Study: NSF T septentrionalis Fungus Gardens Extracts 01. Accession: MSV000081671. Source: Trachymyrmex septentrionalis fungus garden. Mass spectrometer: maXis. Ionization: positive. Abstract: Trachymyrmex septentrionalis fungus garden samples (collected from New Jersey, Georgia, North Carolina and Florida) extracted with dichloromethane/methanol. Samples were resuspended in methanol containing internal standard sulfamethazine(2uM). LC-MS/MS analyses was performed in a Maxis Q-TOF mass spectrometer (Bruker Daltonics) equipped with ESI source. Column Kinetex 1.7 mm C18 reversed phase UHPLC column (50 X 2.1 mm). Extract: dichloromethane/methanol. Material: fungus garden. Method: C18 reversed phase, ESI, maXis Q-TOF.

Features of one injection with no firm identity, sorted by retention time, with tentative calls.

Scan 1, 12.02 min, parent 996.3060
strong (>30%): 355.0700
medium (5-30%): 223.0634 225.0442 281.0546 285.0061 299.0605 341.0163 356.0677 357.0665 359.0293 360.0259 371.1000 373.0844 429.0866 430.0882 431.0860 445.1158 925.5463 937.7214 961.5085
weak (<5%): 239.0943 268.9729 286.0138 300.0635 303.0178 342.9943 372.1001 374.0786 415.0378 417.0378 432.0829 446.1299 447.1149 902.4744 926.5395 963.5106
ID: Likely siloxane background ion.

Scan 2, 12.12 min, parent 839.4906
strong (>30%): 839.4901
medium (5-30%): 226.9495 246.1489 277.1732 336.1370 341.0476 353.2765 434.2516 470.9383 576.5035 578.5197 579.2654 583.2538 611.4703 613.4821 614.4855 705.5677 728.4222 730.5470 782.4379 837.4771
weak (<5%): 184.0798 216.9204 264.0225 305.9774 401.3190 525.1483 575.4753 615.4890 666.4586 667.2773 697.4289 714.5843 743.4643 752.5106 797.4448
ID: Mass differences fit C3H6 to 797.4448. The ion is C46H72NaO12+. A better scan would help confirm this.

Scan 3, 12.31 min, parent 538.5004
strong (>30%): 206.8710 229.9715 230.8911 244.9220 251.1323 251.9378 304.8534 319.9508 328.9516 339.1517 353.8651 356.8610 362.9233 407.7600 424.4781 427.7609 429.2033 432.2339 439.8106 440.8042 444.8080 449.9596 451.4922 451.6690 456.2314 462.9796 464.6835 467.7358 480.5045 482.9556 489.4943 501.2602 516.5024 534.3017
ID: Likely inorganic or metal-containing ion.
